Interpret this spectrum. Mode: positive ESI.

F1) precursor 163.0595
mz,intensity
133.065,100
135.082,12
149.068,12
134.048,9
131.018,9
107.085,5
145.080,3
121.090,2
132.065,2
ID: Best ion formula, uncertain: C6H11O5+. This scan alone may not settle the call. Some main peaks are unassigned, so the spectrum may be mixed. tR 10.8 min.

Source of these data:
Organism: Homo sapiens
Instrument: LTQ Orbitrap Velos (Thermo Scientific)
Material: maternal plasma
Title: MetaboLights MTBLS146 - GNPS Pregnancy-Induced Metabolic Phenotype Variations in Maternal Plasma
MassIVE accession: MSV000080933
